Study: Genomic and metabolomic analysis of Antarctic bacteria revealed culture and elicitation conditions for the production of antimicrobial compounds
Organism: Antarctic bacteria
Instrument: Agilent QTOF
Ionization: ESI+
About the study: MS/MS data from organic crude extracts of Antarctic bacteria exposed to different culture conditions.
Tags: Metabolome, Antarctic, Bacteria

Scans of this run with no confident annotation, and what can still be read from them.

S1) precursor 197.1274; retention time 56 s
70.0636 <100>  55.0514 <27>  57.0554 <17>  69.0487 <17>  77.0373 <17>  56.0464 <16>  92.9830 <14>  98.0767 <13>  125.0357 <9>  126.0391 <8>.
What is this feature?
Best ion formula, uncertain: C10H17N2O2+.
Peaks: m/z 125.0357 C5H5N2O2+ (loss of C5H12); m/z 77.0373 C6H5+; m/z 70.0636 C4H8N+

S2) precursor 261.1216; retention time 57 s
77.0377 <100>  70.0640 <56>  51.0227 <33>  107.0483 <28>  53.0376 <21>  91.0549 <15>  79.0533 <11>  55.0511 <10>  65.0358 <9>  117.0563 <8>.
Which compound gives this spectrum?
[M+H]+ of C14H16N2O3; probably cyclo(tyrosyl-prolyl), O=C1NC(Cc2ccc(O)cc2)C(=O)N2CCCC12 or a near isomer. Class: Carboxylic acids and derivatives.
Ranked candidates for C14H16N2O3 [M+H]+: 0.89 cyclo(tyrosyl-prolyl), O=C1NC(Cc2ccc(O)cc2)C(=O)N2CCCC12; 0.11 other
Peaks: m/z 107.0483 C7H7O+; m/z 91.0549 C7H7+; m/z 79.0533 C6H7+; m/z 77.0377 C6H5+; m/z 70.0640 C4H8N+; m/z 53.0376 C4H5+; m/z 51.0227 C4H3+

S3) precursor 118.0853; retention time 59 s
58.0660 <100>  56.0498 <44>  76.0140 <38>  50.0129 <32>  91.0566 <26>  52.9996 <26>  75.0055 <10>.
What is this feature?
Composition C5H12NO2+; not identified further. This scan alone may not settle the call.
Peaks: m/z 58.0660 C3H8N+ (loss of C2H4O2); m/z 56.0498 C3H6N+ (loss of C2H6O2)

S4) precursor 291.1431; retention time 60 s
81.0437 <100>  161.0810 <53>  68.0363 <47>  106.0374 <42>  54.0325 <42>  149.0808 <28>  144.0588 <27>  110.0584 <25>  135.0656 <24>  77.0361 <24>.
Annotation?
Best ion formula, uncertain: C14H19N4O3+.
Peaks: m/z 161.0810 C8H9N4+; m/z 149.0808 C7H9N4+; m/z 135.0656 C6H7N4+; m/z 81.0437 C4H5N2+; m/z 54.0325 C3H4N+

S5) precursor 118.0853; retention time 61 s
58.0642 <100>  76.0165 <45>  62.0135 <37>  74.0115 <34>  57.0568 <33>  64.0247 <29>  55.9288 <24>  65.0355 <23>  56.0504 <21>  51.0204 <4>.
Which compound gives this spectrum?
Best ion formula, uncertain: C5H12NO2+. Much of the strong signal is not assigned to this ion.

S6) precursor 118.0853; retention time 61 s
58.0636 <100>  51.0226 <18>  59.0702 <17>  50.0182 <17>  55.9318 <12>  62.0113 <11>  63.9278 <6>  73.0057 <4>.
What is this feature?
Composition C5H12NO2+; not identified further. This scan alone may not settle the call.
Peaks: m/z 58.0636 C3H8N+ (loss of C2H4O2); m/z 51.0226 C4H3+ (loss of CH9NO2)

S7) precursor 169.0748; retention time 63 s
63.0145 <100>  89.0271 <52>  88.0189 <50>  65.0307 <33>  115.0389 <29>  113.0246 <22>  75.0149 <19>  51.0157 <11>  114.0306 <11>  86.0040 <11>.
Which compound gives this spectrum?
Composition C11H9N2+; not identified further. This scan alone may not settle the call. Much of the strong signal is not assigned to this ion.

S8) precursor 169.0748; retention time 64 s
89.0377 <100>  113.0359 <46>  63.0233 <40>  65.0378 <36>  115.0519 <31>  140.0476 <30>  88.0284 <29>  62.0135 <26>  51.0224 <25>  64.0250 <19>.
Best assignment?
[M+H]+ of C11H8N2; best candidate, uncertain: Norharman, c1ccc2c(c1)[nH]c1cnccc12.
Ranked candidates for C11H8N2 [M+H]+: 0.52 Norharman, c1ccc2c(c1)[nH]c1cnccc12; 0.04 C1=Cc2c[nH]c3cccc(c23)C=N1; 0.44 other
Peaks: m/z 140.0476 C10H6N+ (loss of CH3N); m/z 89.0377 C7H5+ (loss of C4H4N2); m/z 65.0378 C5H5+; m/z 63.0233 C5H3+; m/z 51.0224 C4H3+

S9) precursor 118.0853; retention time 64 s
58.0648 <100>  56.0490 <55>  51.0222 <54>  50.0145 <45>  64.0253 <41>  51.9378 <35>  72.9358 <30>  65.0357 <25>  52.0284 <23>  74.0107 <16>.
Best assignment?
Best ion formula, uncertain: C5H12NO2+.
Peaks: m/z 58.0648 C3H8N+ (loss of C2H4O2); m/z 56.0490 C3H6N+ (loss of C2H6O2); m/z 51.0222 C4H3+ (loss of CH9NO2)

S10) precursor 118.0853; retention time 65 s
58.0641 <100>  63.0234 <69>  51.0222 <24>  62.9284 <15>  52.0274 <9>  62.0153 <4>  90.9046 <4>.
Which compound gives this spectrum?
Best ion formula, uncertain: C5H12NO2+. This scan alone may not settle the call.
Peaks: m/z 58.0641 C3H8N+ (loss of C2H4O2); m/z 51.0222 C4H3+ (loss of CH9NO2)

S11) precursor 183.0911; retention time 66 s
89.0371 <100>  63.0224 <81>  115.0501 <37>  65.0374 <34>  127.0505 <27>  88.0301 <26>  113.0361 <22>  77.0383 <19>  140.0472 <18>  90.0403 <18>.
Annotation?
[M+H]+ of C12H10N2; best candidate, uncertain: Harman, Cc1nccc2c1[nH]c1ccccc12.
Ranked candidates for C12H10N2 [M+H]+: 0.53 Harman, Cc1nccc2c1[nH]c1ccccc12; 0.03 Marinoquinoline A, Cc1nc2ccccc2c2cc[nH]c12; 0.44 other
Peaks: m/z 89.0371 C7H5+ (loss of C5H6N2); m/z 77.0383 C6H5+; m/z 65.0374 C5H5+; m/z 63.0224 C5H3+

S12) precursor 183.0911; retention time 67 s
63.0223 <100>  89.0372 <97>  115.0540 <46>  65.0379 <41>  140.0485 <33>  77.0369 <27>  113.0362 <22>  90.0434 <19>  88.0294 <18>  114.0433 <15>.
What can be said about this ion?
[M+H]+ of C12H10N2; best candidate, uncertain: Harman, Cc1nccc2c1[nH]c1ccccc12.
Ranked candidates for C12H10N2 [M+H]+: 0.53 Harman, Cc1nccc2c1[nH]c1ccccc12; 0.03 Marinoquinoline A, Cc1nc2ccccc2c2cc[nH]c12; 0.44 other
Peaks: m/z 140.0485 C10H6N+ (loss of C2H5N); m/z 115.0540 C9H7+ (loss of C3H4N2); m/z 89.0372 C7H5+ (loss of C5H6N2); m/z 77.0369 C6H5+; m/z 65.0379 C5H5+; m/z 63.0223 C5H3+

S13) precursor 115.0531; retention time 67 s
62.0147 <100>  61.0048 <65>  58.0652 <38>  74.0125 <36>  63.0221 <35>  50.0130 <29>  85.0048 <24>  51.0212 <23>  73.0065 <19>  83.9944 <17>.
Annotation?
Composition C9H7+; not identified further. Possibly formed in the source. Much of the strong signal is not assigned to this ion.

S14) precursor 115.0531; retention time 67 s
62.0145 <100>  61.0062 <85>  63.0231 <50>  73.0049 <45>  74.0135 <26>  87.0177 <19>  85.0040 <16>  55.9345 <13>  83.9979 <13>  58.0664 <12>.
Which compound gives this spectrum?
Best ion formula, uncertain: C9H7+. Possibly formed in the source.
Peaks: m/z 63.0231 C5H3+ (loss of C4H4)

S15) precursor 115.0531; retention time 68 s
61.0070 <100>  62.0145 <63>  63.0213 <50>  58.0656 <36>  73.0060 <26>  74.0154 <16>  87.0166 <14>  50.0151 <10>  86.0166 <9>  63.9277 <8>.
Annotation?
Best ion formula, uncertain: C9H7+. Possibly formed in the source.
Peaks: m/z 63.0213 C5H3+ (loss of C4H4)

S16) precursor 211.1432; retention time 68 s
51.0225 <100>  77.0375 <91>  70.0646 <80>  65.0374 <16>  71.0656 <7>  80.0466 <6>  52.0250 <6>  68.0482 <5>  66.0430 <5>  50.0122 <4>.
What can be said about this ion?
[M+H]+ of C11H18N2O2; a weak lead is Cyclo(proline-leucine), CC(C)CC1NC(=O)C2CCCN2C1=O or something close to it. Class: Carboxylic acids and derivatives.
Ranked candidates for C11H18N2O2 [M+H]+: 0.50 Cyclo(proline-leucine), CC(C)CC1NC(=O)C2CCCN2C1=O; 0.50 other
Peaks: m/z 77.0375 C6H5+; m/z 70.0646 C4H8N+; m/z 68.0482 C4H6N+; m/z 65.0374 C5H5+; m/z 51.0225 C4H3+

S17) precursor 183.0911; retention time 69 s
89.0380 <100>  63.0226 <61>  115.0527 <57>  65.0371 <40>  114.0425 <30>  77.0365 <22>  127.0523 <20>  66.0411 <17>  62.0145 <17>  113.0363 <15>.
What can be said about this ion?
[M+H]+ of C12H10N2; best candidate, uncertain: Harman, Cc1nccc2c1[nH]c1ccccc12.
Ranked candidates for C12H10N2 [M+H]+: 0.53 Harman, Cc1nccc2c1[nH]c1ccccc12; 0.03 Marinoquinoline A, Cc1nc2ccccc2c2cc[nH]c12; 0.44 other
Peaks: m/z 127.0523 C10H7+ (loss of C2H4N2); m/z 115.0527 C9H7+ (loss of C3H4N2); m/z 89.0380 C7H5+ (loss of C5H6N2); m/z 65.0371 C5H5+; m/z 63.0226 C5H3+

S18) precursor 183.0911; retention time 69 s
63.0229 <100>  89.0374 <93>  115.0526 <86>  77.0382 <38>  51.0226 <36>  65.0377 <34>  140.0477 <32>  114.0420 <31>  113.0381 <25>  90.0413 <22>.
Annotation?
[M+H]+ of C12H10N2; best candidate, uncertain: Harman, Cc1nccc2c1[nH]c1ccccc12.
Ranked candidates for C12H10N2 [M+H]+: 0.53 Harman, Cc1nccc2c1[nH]c1ccccc12; 0.03 Marinoquinoline A, Cc1nc2ccccc2c2cc[nH]c12; 0.44 other
Peaks: m/z 140.0477 C10H6N+ (loss of C2H5N); m/z 115.0526 C9H7+ (loss of C3H4N2); m/z 113.0381 C9H5+ (loss of C3H6N2); m/z 89.0374 C7H5+ (loss of C5H6N2); m/z 77.0382 C6H5+; m/z 65.0377 C5H5+; m/z 63.0229 C5H3+; m/z 51.0226 C4H3+

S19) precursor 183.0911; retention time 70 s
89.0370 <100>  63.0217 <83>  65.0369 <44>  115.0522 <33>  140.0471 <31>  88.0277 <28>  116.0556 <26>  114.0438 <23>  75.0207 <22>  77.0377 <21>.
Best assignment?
[M+H]+ of C12H10N2; best candidate, uncertain: Harman, Cc1nccc2c1[nH]c1ccccc12.
Ranked candidates for C12H10N2 [M+H]+: 0.53 Harman, Cc1nccc2c1[nH]c1ccccc12; 0.03 Marinoquinoline A, Cc1nc2ccccc2c2cc[nH]c12; 0.44 other
Peaks: m/z 115.0522 C9H7+ (loss of C3H4N2); m/z 89.0370 C7H5+ (loss of C5H6N2); m/z 77.0377 C6H5+; m/z 65.0369 C5H5+; m/z 63.0217 C5H3+

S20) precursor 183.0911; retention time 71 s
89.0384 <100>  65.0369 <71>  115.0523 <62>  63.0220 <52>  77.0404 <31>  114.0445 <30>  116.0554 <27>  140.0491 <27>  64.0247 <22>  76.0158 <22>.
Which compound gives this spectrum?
[M+H]+ of C12H10N2; best candidate, uncertain: Harman, Cc1nccc2c1[nH]c1ccccc12.
Ranked candidates for C12H10N2 [M+H]+: 0.52 Harman, Cc1nccc2c1[nH]c1ccccc12; 0.03 Marinoquinoline A, Cc1nc2ccccc2c2cc[nH]c12; 0.45 other
Peaks: m/z 140.0491 C10H6N+ (loss of C2H5N); m/z 115.0523 C9H7+ (loss of C3H4N2); m/z 89.0384 C7H5+ (loss of C5H6N2); m/z 65.0369 C5H5+; m/z 63.0220 C5H3+

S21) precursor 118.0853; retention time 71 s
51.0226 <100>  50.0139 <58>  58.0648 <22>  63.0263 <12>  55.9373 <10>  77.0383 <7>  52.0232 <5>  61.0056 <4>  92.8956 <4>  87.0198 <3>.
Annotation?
Best ion formula, uncertain: C5H12NO2+. Class: Carboxylic acids and derivatives.
Peaks: m/z 58.0648 C3H8N+ (loss of C2H4O2); m/z 51.0226 C4H3+ (loss of CH9NO2)

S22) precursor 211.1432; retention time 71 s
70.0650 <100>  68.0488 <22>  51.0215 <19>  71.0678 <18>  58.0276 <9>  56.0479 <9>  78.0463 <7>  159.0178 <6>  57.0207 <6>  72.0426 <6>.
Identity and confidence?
[M+H]+ of C11H18N2O2; a weak lead is Cyclo(proline-leucine), CC(C)CC1NC(=O)C2CCCN2C1=O or something close to it. Class: Carboxylic acids and derivatives.
Ranked candidates for C11H18N2O2 [M+H]+: 0.50 Cyclo(proline-leucine), CC(C)CC1NC(=O)C2CCCN2C1=O; 0.50 other
Peaks: m/z 72.0426 C3H6NO+; m/z 70.0650 C4H8N+; m/z 68.0488 C4H6N+; m/z 58.0276 C2H4NO+; m/z 56.0479 C3H6N+; m/z 51.0215 C4H3+

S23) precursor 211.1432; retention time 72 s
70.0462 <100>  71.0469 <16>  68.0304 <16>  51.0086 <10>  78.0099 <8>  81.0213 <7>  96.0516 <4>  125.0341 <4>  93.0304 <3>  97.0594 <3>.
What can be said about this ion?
Best ion formula, uncertain: C11H19N2O2+. Much of the strong signal is not assigned to this ion.

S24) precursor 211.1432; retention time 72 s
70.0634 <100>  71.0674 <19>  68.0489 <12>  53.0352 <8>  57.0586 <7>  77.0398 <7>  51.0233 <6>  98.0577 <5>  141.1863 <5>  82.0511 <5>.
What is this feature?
[M+H]+ of C11H18N2O2; a weak lead is Cyclo(proline-leucine), CC(C)CC1NC(=O)C2CCCN2C1=O or something close to it. Class: Carboxylic acids and derivatives.
Ranked candidates for C11H18N2O2 [M+H]+: 0.51 Cyclo(proline-leucine), CC(C)CC1NC(=O)C2CCCN2C1=O; 0.49 other
Peaks: m/z 77.0398 C6H5+; m/z 70.0634 C4H8N+; m/z 68.0489 C4H6N+; m/z 51.0233 C4H3+

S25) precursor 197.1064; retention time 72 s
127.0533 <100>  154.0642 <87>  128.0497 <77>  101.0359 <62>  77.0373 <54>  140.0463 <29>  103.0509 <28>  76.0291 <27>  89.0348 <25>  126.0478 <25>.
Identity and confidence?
Ion C13H13N2+, likely [M+H]+ of C13H12N2; structure open.
Peaks: m/z 154.0642 C11H8N+ (loss of C2H5N); m/z 128.0497 C9H6N+ (loss of C4H7N); m/z 127.0533 C10H7+ (loss of C3H6N2); m/z 77.0373 C6H5+

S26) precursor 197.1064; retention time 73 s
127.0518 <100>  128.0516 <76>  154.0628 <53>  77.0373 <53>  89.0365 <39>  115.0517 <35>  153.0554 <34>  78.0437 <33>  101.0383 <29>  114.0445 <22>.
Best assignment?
Best ion formula, uncertain: C13H13N2+. This ion alone may not settle the call. Much of the strong signal is not assigned to this ion.

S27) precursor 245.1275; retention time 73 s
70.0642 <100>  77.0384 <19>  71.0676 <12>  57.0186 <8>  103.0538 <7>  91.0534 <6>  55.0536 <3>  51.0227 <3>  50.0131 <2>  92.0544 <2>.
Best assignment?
[M+H]+ of C14H16N2O2; probably cyclo(L-Phe-D-Pro), O=C1NC(Cc2ccccc2)C(=O)N2CCCC12 or a near isomer.
Ranked candidates for C14H16N2O2 [M+H]+: 0.71 cyclo(L-Phe-D-Pro), O=C1NC(Cc2ccccc2)C(=O)N2CCCC12; 0.29 other
Peaks: m/z 103.0538 C8H7+; m/z 91.0534 C7H7+; m/z 77.0384 C6H5+; m/z 70.0642 C4H8N+

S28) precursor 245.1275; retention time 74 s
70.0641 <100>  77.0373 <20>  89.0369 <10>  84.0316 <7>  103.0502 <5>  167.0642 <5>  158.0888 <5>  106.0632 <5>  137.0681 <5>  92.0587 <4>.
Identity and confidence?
[M+H]+ of C14H16N2O2; a weak lead is cyclo(L-Phe-D-Pro), O=C1NC(Cc2ccccc2)C(=O)N2CCCC12 or something close to it.
Ranked candidates for C14H16N2O2 [M+H]+: 0.68 cyclo(L-Phe-D-Pro), O=C1NC(Cc2ccccc2)C(=O)N2CCCC12; 0.32 other
Peaks: m/z 106.0632 C7H8N+; m/z 103.0502 C3H7N2O2+; m/z 89.0369 C7H5+; m/z 77.0373 C6H5+; m/z 70.0641 C4H8N+

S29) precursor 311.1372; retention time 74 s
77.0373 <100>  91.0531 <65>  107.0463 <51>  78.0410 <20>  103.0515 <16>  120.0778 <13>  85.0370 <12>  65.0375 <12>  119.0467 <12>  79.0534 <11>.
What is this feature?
[M+H]+ of C18H18N2O3; a weak lead is cyclo(L-Tyr-Phe), O=C1NC(Cc2ccc(O)cc2)C(=O)NC1Cc1ccccc1 or something close to it. Class: Carboxylic acids and derivatives.
Ranked candidates for C18H18N2O3 [M+H]+: 0.33 cyclo(L-Tyr-Phe), O=C1NC(Cc2ccc(O)cc2)C(=O)NC1Cc1ccccc1; 0.67 other
Peaks: m/z 107.0463 C2H7N2O3+; m/z 103.0515 C3H7N2O2+; m/z 91.0531 C7H7+; m/z 79.0534 C6H7+; m/z 77.0373 C6H5+; m/z 65.0375 C5H5+

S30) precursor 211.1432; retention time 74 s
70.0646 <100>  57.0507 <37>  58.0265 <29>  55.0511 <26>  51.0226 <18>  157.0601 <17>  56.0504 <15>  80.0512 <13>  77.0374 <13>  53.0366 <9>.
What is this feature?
Ion C11H19N2O2+, likely [M+H]+ of C11H18N2O2; structure open.
Peaks: m/z 77.0374 C6H5+; m/z 70.0646 C4H8N+; m/z 56.0504 C3H6N+; m/z 51.0226 C4H3+

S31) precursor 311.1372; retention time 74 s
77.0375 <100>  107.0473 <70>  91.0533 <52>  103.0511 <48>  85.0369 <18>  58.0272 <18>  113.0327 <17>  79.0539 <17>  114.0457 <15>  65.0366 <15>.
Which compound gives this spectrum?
[M+H]+ of C18H18N2O3; a weak lead is cyclo(L-Tyr-Phe), O=C1NC(Cc2ccc(O)cc2)C(=O)NC1Cc1ccccc1 or something close to it. Class: Carboxylic acids and derivatives.
Ranked candidates for C18H18N2O3 [M+H]+: 0.33 cyclo(L-Tyr-Phe), O=C1NC(Cc2ccc(O)cc2)C(=O)NC1Cc1ccccc1; 0.67 other
Peaks: m/z 113.0327 C4H5N2O2+; m/z 107.0473 C7H7O+; m/z 103.0511 C3H7N2O2+; m/z 91.0533 C7H7+; m/z 79.0539 C6H7+; m/z 77.0375 C6H5+; m/z 58.0272 C2H4NO+

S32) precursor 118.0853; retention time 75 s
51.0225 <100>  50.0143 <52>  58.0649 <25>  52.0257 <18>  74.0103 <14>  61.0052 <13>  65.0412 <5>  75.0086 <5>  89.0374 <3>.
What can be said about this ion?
Best ion formula, uncertain: C5H12NO2+.
Peaks: m/z 58.0649 C3H8N+ (loss of C2H4O2); m/z 51.0225 C4H3+ (loss of CH9NO2)

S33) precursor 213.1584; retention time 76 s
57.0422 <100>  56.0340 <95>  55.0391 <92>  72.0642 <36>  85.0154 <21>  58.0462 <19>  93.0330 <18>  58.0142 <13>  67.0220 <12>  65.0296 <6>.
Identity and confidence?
Best ion formula, uncertain: C11H21N2O2+. This scan alone may not settle the call. Much of the strong signal is not assigned to this ion.

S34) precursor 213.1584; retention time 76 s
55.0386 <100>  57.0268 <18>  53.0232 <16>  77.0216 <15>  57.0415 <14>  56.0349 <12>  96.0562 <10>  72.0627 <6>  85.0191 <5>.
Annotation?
Best ion formula, uncertain: C11H21N2O2+. This scan alone may not settle the call. Much of the strong signal is not assigned to this ion.
